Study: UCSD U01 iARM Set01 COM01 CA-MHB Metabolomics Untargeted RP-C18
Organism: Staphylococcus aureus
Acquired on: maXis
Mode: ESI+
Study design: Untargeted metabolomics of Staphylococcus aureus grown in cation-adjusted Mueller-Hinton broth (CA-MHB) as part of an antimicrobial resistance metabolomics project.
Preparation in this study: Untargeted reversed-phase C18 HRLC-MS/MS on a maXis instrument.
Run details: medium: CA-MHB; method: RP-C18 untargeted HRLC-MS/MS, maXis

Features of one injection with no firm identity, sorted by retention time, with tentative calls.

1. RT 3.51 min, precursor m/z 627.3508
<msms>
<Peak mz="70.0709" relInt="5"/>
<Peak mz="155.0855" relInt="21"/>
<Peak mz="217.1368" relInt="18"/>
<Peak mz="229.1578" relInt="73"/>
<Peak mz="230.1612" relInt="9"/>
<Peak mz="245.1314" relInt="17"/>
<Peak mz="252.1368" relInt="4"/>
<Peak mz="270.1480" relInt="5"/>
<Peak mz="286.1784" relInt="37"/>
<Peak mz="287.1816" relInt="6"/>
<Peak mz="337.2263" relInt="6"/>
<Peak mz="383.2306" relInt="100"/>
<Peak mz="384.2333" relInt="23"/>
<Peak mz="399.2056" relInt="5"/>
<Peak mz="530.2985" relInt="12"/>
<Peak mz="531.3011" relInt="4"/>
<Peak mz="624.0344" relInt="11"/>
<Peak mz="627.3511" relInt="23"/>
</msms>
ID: Likely Isoleucine, L-prolyl-phenylalanyl-prolylglycyl-prolyl-, CCC(C)C(NC(=O)C1CCCN1C(=O)CNC(=O)C1CCCN1C(=O)C(Cc1ccccc1)NC(=O)C1CCCN1)C(=O)O or a close isomer (C32H46N6O7, [M+H]+). (p = 0.70).
Peak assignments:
155.0855 C12H11+
229.1578 C16H21O+
245.1314 C19H17+
270.1480 C17H20NO2+
399.2056 C21H27N4O4+
530.2985 C27H40N5O6+ (loss of C5H7NO)
627.3511 precursor
Structure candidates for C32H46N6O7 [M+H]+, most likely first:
0.70 Isoleucine, L-prolyl-phenylalanyl-prolylglycyl-prolyl-, CCC(C)C(NC(=O)C1CCCN1C(=O)CNC(=O)C1CCCN1C(=O)C(Cc1ccccc1)NC(=O)C1CCCN1)C(=O)O
0.03 CC(C)CC(NC(=O)C1CCCN1C(=O)CNC(=O)C1CCCN1C(=O)C(Cc1ccccc1)NC(=O)C1CCCN1)C(=O)O (in silico)
0.27 none of these

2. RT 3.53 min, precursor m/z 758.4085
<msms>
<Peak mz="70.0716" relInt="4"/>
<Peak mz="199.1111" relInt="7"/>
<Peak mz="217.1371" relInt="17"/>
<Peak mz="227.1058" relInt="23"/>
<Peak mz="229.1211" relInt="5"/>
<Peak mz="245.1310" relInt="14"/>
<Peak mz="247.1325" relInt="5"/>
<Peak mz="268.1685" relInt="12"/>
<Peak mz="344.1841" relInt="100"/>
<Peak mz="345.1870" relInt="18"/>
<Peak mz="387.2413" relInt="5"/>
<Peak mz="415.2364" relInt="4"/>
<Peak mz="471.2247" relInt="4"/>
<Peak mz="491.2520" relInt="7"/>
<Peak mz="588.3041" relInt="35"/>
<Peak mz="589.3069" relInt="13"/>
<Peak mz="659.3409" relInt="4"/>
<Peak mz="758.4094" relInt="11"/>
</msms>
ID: Ion C37H56N7O10+, likely [M+H]+ of C37H55N7O10; structure open. (p = 0.88).
Peak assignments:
199.1111 C14H15O+
245.1310 C19H17+
247.1325 C15H19O3+
758.4094 precursor
Structure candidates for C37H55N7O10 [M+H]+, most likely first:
0.22 CC(NC(=O)C(N)C(C)C)C(=O)N1CCCC1C(=O)NC(Cc1ccccc1)C(=O)N1CCCC1C(=O)NC(CCC(=O)O)C(=O)NC(C(=O)O)C(C)C (in silico)
0.78 none of these

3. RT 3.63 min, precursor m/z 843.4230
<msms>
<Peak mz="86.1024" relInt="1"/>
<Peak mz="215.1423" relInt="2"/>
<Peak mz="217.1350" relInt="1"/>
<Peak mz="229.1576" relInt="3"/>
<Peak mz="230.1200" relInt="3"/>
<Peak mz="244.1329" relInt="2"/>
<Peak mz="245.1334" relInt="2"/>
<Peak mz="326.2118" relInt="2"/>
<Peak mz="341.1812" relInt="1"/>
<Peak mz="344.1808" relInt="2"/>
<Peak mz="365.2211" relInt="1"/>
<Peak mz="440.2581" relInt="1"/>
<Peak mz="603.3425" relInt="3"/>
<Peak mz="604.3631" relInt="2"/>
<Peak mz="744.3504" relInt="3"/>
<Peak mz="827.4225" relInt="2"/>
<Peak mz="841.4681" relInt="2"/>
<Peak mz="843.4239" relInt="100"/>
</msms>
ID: Ion C38H60N8NaO12+, likely [M+Na]+ of C38H60N8O12; structure open. This ion alone may not settle the call. (p = 0.86).
Peak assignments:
217.1350 C13H17N2O+
843.4239 precursor

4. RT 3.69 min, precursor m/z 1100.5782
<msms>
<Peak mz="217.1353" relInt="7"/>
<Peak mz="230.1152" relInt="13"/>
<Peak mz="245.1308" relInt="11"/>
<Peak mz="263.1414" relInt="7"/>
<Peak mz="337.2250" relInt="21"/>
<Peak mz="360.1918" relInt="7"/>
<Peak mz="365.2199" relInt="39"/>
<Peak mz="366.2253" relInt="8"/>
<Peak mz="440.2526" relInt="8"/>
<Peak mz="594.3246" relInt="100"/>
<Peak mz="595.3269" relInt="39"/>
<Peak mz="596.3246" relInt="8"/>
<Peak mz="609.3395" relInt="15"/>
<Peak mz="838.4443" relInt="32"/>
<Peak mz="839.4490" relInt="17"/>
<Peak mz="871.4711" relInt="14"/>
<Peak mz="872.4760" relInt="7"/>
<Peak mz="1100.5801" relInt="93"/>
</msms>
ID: The ion is C55H78N11O13+. Likely class: Carboxylic acids and derivatives. (p = 0.98).
Peak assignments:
217.1353 C13H17N2O+
1100.5801 precursor

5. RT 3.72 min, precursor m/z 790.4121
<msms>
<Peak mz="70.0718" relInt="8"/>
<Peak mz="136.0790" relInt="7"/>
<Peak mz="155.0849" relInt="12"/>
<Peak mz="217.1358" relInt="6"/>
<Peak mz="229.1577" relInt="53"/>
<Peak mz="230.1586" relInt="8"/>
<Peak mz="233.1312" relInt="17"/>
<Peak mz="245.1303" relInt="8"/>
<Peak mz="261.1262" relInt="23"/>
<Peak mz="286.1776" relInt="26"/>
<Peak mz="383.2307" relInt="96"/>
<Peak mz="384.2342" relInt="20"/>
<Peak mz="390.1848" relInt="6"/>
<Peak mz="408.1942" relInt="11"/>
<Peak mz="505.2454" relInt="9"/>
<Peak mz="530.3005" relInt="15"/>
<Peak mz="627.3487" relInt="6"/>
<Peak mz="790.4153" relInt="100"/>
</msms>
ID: Likely CCC(C)C(NC(=O)C1CCCN1C(=O)CNC(=O)C1CCCN1C(=O)C(Cc1ccccc1)NC(=O)C1CCCN1C(=O)C(N)Cc1ccc(O)cc1)C(=O)O or a close isomer (C41H55N7O9, [M+H]+). (p = 0.71).
Peak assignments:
155.0849 C12H11+
233.1312 C18H17+
245.1303 C14H17N2O2+
790.4153 precursor
Structure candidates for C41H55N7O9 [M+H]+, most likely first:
0.71 CCC(C)C(NC(=O)C1CCCN1C(=O)CNC(=O)C1CCCN1C(=O)C(Cc1ccccc1)NC(=O)C1CCCN1C(=O)C(N)Cc1ccc(O)cc1)C(=O)O
0.29 none of these

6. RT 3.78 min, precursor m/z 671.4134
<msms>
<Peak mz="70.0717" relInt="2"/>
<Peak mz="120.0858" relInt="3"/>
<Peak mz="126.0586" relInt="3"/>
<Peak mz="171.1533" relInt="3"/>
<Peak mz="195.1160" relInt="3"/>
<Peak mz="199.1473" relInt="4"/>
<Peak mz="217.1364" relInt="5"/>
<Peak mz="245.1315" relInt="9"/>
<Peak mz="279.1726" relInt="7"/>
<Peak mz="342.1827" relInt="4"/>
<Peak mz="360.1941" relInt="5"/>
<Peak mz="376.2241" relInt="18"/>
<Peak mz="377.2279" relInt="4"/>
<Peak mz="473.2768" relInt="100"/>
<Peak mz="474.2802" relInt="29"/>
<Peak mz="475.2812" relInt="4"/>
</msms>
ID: Tentatively CC(C)CC(NC(=O)C(Cc1ccccc1)NC(=O)C1CCCN1C(=O)C1CCCN1C(=O)C(NC(=O)C(N)C(C)C)C(C)C)C(=O)O or a related isomer (C35H54N6O7, [M+H]+). (p = 0.58).
Peak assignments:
245.1315 C19H17+
376.2241 C20H30N3O4+
473.2768 C25H37N4O5+
Structure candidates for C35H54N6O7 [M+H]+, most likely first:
0.58 CC(C)CC(NC(=O)C(Cc1ccccc1)NC(=O)C1CCCN1C(=O)C1CCCN1C(=O)C(NC(=O)C(N)C(C)C)C(C)C)C(=O)O
0.05 CCC(C)C(NC(=O)C(Cc1ccccc1)NC(=O)C1CCCN1C(=O)C1CCCN1C(=O)C(NC(=O)C(N)C(C)C)C(C)C)C(=O)O (in silico)
0.37 none of these

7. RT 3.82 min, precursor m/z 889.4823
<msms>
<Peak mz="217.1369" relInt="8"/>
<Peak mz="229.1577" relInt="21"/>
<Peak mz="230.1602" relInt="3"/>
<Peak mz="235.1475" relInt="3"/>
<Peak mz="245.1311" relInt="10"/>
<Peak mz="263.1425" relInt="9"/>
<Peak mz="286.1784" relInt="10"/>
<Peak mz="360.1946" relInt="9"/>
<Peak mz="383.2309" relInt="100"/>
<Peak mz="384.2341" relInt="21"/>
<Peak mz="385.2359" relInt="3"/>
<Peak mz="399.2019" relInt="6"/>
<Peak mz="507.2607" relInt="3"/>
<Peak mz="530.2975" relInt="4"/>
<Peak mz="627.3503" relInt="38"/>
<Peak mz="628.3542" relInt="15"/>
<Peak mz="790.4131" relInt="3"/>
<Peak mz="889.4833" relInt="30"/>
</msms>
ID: Tentatively CCC(C)C(NC(=O)C1CCCN1C(=O)CNC(=O)C1CCCN1C(=O)C(Cc1ccccc1)NC(=O)C1CCCN1C(=O)C(Cc1ccc(O)cc1)NC(=O)C(N)C(C)C)C(=O)O or a related isomer (C46H64N8O10, [M+H]+). (p = 0.51).
Peak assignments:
263.1425 C19H19O+
889.4833 precursor
Structure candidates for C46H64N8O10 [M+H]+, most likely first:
0.38 CCC(C)C(NC(=O)C1CCCN1C(=O)CNC(=O)C1CCCN1C(=O)C(Cc1ccccc1)NC(=O)C1CCCN1C(=O)C(Cc1ccc(O)cc1)NC(=O)C(N)C(C)C)C(=O)O
0.62 none of these

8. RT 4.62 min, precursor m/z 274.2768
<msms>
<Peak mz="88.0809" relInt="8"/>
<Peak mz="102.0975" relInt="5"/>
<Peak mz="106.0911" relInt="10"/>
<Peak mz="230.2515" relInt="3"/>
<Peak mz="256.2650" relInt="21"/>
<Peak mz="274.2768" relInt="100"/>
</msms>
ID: Tentatively Lauryldiethanolamine, CCCCCCCCCCCCN(CCO)CCO or a related isomer (C16H35NO2, [M+H]+).

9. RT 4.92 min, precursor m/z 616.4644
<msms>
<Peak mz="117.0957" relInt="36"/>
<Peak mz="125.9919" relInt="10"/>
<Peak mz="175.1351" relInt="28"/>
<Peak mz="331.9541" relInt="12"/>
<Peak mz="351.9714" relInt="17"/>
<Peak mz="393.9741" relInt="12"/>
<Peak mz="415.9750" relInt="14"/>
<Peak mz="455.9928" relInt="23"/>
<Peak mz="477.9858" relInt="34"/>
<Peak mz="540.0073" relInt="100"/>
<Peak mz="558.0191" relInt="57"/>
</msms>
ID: The ion is C30H66NO11+. This scan alone may not settle the call. Some main peaks are unassigned, so the spectrum may be mixed.

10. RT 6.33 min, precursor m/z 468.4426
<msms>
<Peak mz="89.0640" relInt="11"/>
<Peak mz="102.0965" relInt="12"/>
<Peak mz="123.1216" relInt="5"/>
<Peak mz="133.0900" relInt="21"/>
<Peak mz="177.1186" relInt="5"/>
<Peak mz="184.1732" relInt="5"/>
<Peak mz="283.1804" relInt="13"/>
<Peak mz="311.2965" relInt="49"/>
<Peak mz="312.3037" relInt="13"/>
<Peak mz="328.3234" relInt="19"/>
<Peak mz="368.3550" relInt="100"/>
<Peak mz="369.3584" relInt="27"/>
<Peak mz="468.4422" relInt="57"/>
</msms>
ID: Tentatively CCCCCCCCCCCCCCCCCC(=O)OCCN1C(C)(C)CC(O)CC1(C)C or a related isomer (C29H57NO3, [M+H]+). Likely class: Fatty Acyls. (p = 0.60).
Peak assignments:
311.2965 C20H39O2+
328.3234 C20H42NO2+
368.3550 C23H46NO2+
468.4422 precursor
Structure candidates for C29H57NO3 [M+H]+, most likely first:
0.60 CCCCCCCCCCCCCCCCCC(=O)OCCN1C(C)(C)CC(O)CC1(C)C
0.40 none of these

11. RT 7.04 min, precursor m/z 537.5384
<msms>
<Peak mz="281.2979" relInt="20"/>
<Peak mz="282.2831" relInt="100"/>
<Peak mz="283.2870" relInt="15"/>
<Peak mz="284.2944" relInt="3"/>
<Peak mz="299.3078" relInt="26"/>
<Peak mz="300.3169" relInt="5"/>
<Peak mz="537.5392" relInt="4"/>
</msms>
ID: The ion is C34H69N2O2+. This scan alone may not settle the call. Some main peaks are unassigned, so the spectrum may be mixed.

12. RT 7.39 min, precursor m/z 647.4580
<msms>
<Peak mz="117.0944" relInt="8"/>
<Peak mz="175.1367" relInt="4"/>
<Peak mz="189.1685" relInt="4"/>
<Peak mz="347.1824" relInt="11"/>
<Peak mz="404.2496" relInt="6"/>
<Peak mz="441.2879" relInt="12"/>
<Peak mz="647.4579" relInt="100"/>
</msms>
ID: Ion formula probably C42H64O3P+. This scan alone may not settle the call.

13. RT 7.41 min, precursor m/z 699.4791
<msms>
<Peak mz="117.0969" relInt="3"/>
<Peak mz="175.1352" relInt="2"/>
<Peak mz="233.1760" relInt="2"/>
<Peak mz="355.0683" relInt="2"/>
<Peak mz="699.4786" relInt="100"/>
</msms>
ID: Likely siloxane background ion. This scan alone may not settle the call. (p = 0.79)

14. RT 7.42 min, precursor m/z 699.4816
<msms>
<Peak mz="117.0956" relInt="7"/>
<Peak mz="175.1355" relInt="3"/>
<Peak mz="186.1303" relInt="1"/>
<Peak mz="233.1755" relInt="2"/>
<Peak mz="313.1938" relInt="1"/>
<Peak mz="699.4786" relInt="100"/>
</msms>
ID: Likely siloxane background ion. This scan alone may not settle the call. (p = 0.93)

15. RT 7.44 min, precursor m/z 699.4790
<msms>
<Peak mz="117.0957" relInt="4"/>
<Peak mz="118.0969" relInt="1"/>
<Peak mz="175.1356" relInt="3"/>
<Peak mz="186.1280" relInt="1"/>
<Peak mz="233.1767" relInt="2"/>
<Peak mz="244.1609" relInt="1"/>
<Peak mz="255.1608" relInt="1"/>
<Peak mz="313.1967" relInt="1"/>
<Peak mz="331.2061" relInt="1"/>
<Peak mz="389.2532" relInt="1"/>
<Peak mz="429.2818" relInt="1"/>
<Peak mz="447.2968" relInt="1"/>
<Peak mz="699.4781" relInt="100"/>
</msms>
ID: Likely siloxane background ion. This scan alone may not settle the call. (p = 0.76)

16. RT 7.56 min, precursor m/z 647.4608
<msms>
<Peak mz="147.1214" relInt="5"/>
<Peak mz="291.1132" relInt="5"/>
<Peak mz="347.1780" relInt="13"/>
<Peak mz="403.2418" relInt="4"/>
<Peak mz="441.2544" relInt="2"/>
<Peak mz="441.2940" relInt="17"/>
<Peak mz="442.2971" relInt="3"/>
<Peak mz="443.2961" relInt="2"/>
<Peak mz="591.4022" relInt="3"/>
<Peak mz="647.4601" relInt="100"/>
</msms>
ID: Tentatively Irgafos 168, CC(C)(C)c1ccc(OP(Oc2ccc(C(C)(C)C)cc2C(C)(C)C)Oc2ccc(C(C)(C)C)cc2C(C)(C)C)c(C(C)(C)C)c1 (C42H63O3P, [M+H]+). (p = 0.59).
Peak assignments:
291.1132 C16H20O3P+
403.2418 C24H36O3P+
441.2544 C27H38O3P+
647.4601 precursor
Structure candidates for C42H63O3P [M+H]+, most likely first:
0.59 Irgafos 168, CC(C)(C)c1ccc(OP(Oc2ccc(C(C)(C)C)cc2C(C)(C)C)Oc2ccc(C(C)(C)C)cc2C(C)(C)C)c(C(C)(C)C)c1
0.04 tris(3,5-ditert-butylphenyl) phosphite, CC(C)(C)c1cc(OP(Oc2cc(C(C)(C)C)cc(C(C)(C)C)c2)Oc2cc(C(C)(C)C)cc(C(C)(C)C)c2)cc(C(C)(C)C)c1
0.37 none of these

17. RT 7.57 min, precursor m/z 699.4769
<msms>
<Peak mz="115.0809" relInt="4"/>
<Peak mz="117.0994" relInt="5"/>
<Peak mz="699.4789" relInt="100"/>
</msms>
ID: Likely siloxane background ion. This scan alone may not settle the call. (p = 0.92)

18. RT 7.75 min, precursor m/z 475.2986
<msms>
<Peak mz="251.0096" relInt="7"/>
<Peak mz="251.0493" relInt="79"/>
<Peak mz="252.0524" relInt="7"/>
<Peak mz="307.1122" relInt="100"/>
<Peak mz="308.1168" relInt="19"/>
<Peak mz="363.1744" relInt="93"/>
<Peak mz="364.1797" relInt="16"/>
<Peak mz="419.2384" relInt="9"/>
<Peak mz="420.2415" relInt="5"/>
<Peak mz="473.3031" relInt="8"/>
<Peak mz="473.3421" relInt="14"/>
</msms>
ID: Ion C28H44O4P+, likely [M+H]+ of C28H43O4P; structure open. (p = 0.90).
Peak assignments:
307.1122 C16H20O4P+
363.1744 C20H28O4P+
419.2384 C24H36O4P+ (loss of C4H8)
Structure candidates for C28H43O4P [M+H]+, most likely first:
0.30 bis(2,4-ditert-butylphenyl) hydrogen phosphate, CC(C)(C)c1ccc(OP(=O)(O)Oc2ccc(C(C)(C)C)cc2C(C)(C)C)c(C(C)(C)C)c1
0.07 bis(2,6-ditert-butylphenyl) hydrogen phosphate, CC(C)(C)c1cccc(C(C)(C)C)c1OP(=O)(O)Oc1c(C(C)(C)C)cccc1C(C)(C)C
0.04 CC(C)(C)CC(C)(C)c1ccc(OP(=O)(O)Oc2ccc(C(C)(C)CC(C)(C)C)cc2)cc1
0.03 bis(3,5-ditert-butylphenyl) hydrogen phosphate, CC(C)(C)c1cc(OP(=O)(O)Oc2cc(C(C)(C)C)cc(C(C)(C)C)c2)cc(C(C)(C)C)c1
0.56 none of these

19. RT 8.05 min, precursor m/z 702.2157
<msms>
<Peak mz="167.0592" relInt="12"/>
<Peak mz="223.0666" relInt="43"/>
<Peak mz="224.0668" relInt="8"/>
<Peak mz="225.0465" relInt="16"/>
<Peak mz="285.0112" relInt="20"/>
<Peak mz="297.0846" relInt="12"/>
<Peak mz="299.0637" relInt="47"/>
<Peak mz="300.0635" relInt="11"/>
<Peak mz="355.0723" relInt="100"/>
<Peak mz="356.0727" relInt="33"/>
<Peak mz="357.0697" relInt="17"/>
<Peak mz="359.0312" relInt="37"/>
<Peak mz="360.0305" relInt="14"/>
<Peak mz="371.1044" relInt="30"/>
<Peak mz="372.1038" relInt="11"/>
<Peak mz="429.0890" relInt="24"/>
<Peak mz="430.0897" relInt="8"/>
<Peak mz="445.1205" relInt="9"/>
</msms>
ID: Likely siloxane background ion. (p = 0.95)

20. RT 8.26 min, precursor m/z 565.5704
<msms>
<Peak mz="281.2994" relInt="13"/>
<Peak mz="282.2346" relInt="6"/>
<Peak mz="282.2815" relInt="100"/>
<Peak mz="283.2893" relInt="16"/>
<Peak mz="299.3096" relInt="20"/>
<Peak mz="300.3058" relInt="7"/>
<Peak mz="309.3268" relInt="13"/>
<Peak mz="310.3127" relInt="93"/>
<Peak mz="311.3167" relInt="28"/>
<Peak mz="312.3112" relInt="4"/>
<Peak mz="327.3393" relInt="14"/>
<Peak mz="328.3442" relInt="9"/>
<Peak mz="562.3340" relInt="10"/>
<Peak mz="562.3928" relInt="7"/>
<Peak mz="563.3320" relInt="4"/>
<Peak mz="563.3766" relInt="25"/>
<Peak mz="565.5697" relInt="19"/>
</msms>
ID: Likely N-[2-(hexadecanoylamino)ethyl]octadecanamide, CCCCCCCCCCCCCCCCCC(=O)NCCNC(=O)CCCCCCCCCCCCCCC or a close isomer (C36H72N2O2, [M+H]+). (p = 0.71).
Peak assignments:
282.2815 C18H36NO+
309.3268 C20H41N2+
310.3127 C20H40NO+
327.3393 C20H43N2O+
565.5697 precursor
Structure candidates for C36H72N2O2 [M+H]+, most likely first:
0.71 N-[2-(hexadecanoylamino)ethyl]octadecanamide, CCCCCCCCCCCCCCCCCC(=O)NCCNC(=O)CCCCCCCCCCCCCCC
0.29 none of these

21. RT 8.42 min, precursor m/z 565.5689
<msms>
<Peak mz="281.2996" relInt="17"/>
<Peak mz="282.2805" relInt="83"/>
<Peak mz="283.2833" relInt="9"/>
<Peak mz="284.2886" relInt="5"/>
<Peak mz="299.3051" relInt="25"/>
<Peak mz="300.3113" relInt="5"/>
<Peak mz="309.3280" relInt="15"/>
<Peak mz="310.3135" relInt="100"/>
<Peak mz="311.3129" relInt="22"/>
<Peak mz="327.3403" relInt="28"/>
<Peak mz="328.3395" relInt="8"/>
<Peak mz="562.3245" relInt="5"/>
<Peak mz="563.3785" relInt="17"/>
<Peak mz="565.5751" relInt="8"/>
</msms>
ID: The ion is C36H73N2O2+. This scan alone may not settle the call.

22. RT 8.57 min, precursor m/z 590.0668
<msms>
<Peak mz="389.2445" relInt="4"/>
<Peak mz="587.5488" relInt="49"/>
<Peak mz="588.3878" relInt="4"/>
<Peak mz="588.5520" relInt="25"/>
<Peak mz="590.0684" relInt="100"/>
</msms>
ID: Likely inorganic or metal-containing ion. This scan alone may not settle the call. (p = 0.78)

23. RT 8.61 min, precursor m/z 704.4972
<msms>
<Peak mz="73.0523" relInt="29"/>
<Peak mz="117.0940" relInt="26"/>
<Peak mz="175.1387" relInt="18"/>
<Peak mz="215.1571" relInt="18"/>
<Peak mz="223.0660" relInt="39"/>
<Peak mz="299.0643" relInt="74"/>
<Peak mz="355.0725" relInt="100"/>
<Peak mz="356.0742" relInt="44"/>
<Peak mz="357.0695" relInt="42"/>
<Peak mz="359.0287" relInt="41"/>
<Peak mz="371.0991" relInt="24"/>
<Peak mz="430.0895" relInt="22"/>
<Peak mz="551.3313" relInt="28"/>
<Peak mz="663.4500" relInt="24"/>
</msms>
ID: Likely siloxane background ion. (p = 0.95)

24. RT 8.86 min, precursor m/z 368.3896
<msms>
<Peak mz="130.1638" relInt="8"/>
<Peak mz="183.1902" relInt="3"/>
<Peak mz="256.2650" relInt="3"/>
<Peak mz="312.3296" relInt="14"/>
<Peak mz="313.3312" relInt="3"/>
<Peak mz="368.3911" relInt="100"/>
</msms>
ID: Ion formula probably C24H50NO+. This scan alone may not settle the call.

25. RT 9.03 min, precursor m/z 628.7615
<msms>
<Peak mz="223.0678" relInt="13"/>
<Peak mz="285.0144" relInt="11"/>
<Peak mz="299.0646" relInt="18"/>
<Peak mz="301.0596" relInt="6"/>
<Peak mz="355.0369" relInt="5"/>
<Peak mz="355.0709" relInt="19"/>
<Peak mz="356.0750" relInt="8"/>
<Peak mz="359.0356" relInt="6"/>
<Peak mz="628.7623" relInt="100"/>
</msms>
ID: Likely siloxane background ion. (p = 0.95)
